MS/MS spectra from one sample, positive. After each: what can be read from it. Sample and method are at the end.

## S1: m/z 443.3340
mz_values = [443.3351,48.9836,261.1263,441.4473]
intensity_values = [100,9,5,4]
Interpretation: Tentative composition C23H48NaO6+. A better scan would help confirm this. Retention time: 393 s.

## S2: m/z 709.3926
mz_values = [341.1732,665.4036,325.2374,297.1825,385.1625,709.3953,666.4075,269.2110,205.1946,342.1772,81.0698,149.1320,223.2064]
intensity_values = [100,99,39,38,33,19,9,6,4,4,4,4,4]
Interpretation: Tentative formulas, best first: C33H61N2O12S+ 0.18. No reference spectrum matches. Retention time: 355 s.

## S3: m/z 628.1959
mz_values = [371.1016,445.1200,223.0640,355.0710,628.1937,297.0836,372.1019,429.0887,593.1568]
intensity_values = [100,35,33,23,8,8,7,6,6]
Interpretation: Likely siloxane background ion. Confidence 0.95. Retention time: 363 s.

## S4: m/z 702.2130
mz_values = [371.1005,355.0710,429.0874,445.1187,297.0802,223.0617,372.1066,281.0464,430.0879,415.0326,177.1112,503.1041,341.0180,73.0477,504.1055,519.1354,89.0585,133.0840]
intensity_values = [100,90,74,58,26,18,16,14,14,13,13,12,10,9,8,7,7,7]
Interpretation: Likely siloxane background ion. Confidence 0.95. Retention time: 394 s.

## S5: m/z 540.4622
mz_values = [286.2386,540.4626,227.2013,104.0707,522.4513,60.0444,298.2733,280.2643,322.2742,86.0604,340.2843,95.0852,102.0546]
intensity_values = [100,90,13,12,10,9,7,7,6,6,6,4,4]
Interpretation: Tentative composition C32H62NO5+. Retention time: 352 s.

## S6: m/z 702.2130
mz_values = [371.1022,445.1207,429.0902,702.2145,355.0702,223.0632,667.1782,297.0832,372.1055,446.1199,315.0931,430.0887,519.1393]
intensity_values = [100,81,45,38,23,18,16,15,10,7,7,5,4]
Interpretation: Likely siloxane background ion. A better scan would help confirm this. Confidence 0.93. Retention time: 392 s.

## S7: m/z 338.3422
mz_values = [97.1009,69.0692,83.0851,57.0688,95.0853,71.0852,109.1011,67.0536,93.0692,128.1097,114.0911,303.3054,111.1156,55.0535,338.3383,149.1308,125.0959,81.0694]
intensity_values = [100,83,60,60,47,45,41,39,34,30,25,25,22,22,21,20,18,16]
assignment = ["C7H13+","C5H9+","C6H11+","C4H9+","C7H11+","C5H11+","C8H13+","C5H7+","C7H9+","","C6H12NO+","","C8H15+","C4H7+","C22H44NO+ (precursor)","","C8H13O+","C6H9+"]
Interpretation: C22H44NO+; most likely C22H43NO as [M+H]+. No structure assigned. Likely class: Fatty Acyls. Confidence 0.91. Retention time: 365 s.

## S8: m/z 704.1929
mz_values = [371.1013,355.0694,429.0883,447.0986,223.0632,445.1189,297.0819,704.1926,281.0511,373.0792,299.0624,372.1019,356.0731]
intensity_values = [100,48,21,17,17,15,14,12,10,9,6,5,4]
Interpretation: Likely siloxane background ion. Confidence 0.95. Retention time: 334 s.

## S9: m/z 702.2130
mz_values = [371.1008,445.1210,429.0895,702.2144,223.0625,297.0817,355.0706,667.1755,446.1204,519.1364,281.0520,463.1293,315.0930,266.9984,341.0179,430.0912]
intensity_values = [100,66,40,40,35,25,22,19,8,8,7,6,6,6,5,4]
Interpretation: Likely siloxane background ion. Confidence 0.95. Retention time: 390 s.

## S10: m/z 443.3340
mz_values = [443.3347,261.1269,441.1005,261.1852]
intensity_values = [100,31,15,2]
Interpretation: Tentative composition C23H48NaO6+. A better scan would help confirm this. Retention time: 396 s.

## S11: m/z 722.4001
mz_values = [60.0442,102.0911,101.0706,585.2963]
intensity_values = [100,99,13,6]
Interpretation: Small ions: 102.0911 C5H12NO+, 101.0706 C4H9N2O+, 60.0442 C2H6NO+. Formula: undetermined. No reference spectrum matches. Retention time: 369 s.

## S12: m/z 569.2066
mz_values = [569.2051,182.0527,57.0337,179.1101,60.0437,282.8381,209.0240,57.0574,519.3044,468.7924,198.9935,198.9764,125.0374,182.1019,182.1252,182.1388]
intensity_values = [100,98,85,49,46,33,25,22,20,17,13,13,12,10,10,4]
assignment = ["C30H34ClN2O7+ (precursor)","","C3H5O+","","C2H6NO+","","C10H8ClNO2+•","","","","","","","C6H16NO5+","",""]
Interpretation: Tentatively CCC(=O)c1ccc(Cl)cc1-c1cc(=O)n(C(CCOC(C)(C)C)C(=O)Nc2ccc(C(=O)O)cc2)cc1OC (C30H33ClN2O7, [M+H]+). A better scan would help confirm this. Confidence 0.53. Retention time: 372 s.
Ranked candidates for C30H33ClN2O7 [M+H]+: CCC(=O)c1ccc(Cl)cc1-c1cc(=O)n(C(CCOC(C)(C)C)C(=O)Nc2ccc(C(=O)O)cc2)cc1OC (0.53); not listed (0.47)

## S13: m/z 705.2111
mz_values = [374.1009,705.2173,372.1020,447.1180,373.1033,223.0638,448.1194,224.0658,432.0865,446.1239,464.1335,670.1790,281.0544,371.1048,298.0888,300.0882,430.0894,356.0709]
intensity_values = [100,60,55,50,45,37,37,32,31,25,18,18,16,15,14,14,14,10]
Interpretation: Likely siloxane background ion. A better scan would help confirm this. Confidence 0.93. Retention time: 391 s.

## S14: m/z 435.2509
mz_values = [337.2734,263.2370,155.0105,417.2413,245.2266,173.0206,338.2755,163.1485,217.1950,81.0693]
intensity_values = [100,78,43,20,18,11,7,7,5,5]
assignment = ["C21H37O3+ (H3PO4 lost)","C18H31O+ (C3H9O6P lost)","C3H8O5P+","","","C3H10O6P+","","C12H19+","C16H25+","C6H9+"]
Interpretation: A weak lead: LPA 18:2, C21H39O7P, [M+H]+. Confidence 0.53. Retention time: 333 s.

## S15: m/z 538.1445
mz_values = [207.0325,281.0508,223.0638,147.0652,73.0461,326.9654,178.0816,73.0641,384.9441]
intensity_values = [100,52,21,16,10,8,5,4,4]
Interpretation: Likely siloxane background ion. Confidence 0.95. Retention time: 382 s.

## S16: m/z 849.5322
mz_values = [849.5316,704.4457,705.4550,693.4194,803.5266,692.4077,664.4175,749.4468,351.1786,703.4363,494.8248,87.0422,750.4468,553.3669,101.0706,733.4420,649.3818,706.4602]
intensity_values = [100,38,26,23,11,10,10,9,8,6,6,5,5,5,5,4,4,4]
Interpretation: Mass differences fit CH2O2 to 803.5266. Small ions: 101.0706 C4H9N2O+. Formula: undetermined. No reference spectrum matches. Retention time: 386 s.

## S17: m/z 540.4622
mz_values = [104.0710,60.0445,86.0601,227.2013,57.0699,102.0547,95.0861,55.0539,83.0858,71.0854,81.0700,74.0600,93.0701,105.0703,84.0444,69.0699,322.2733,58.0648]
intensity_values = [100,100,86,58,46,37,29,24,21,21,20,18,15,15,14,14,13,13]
assignment = ["C4H10NO2+","C2H6NO+","C4H8NO+","","C4H9+","C4H8NO2+","C7H11+","C4H7+","C6H11+","C5H11+","C6H9+","C3H8NO+","C7H9+","C8H9+","C4H6NO+","C5H9+","C20H36NO2+","C3H8N+"]
Interpretation: Tentative composition C32H62NO5+. Confidence 0.59. Retention time: 353 s.

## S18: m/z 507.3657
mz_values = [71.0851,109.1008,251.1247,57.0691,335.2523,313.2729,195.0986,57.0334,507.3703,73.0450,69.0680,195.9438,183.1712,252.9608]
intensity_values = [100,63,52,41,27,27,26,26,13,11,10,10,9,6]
assignment = ["C5H11+","C8H13+","C12H20NaO4+","C4H9+","","C19H37O3+ (C9H15NaO3 lost)","C9H16NaO3+","C3H5O+","","","","","",""]
Interpretation: Tentative composition C28H52NaO6+. Retention time: 357 s.

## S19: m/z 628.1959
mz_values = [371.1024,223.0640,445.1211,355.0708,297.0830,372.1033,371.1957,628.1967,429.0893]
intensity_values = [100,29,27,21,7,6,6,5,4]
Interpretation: Likely siloxane background ion. Confidence 0.95. Retention time: 358 s.

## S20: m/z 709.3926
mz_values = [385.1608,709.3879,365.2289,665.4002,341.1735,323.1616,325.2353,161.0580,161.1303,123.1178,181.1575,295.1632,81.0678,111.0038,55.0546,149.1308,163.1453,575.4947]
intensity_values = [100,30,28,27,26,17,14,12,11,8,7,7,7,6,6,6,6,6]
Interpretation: Mass differences fit CO2 to 665.4002. Small ions: 55.0546 C4H7+. Formula: undetermined. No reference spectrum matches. Retention time: 350 s.

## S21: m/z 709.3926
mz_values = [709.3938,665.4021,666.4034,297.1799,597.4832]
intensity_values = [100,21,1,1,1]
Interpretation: Mass differences fit CO2 to 665.4021. Tentative formulas, best first: C33H61N2O12S+ 0.14. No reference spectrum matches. Retention time: 357 s.

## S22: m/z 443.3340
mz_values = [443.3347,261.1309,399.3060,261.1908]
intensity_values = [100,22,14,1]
assignment = ["C23H48NaO6+ (precursor)","C10H22NaO6+ (C13H26 lost)","C21H44NaO5+ (C2H4O lost)",""]
Interpretation: Tentative composition C23H48NaO6+. Likely class: Organooxygen compounds. Confidence 0.88. Retention time: 379 s.
Ranked candidates for C23H48O6 [M+Na]+: 2-[2-[2-[2-(2-tridecoxyethoxy)ethoxy]ethoxy]ethoxy]ethanol, CCCCCCCCCCCCCOCCOCCOCCOCCOCCO (0.26); CC(C)CCCCCCCCCCOCCOCCOCCOCCOCCO (0.05); CC(C)CC(C)CCCC(C)CCOCCOCCOCCOCCOCCO (0.03); not listed (0.66)

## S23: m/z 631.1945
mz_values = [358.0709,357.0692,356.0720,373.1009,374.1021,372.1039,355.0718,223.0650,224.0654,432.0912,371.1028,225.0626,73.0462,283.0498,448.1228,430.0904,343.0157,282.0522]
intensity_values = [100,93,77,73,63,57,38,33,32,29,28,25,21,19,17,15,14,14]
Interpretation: Likely siloxane background ion. A better scan would help confirm this. Confidence 0.93. Retention time: 360 s.

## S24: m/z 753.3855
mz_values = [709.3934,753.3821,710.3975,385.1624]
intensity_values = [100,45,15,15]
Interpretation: Mass differences fit CO2 to 709.3934. Tentative formulas, best first: C42H57O12+ 0.12. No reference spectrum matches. Retention time: 340 s.

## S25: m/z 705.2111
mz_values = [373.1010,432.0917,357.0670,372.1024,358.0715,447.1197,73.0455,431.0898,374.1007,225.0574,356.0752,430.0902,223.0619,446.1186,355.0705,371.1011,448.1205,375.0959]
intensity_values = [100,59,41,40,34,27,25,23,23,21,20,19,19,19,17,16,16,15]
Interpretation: Likely siloxane background ion. A better scan would help confirm this. Confidence 0.93. Retention time: 391 s.

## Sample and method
Species: Thapsia garganica
Preparation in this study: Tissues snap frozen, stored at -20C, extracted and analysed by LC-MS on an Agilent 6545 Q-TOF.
Title: Thapsia Chemical Defense
Keywords: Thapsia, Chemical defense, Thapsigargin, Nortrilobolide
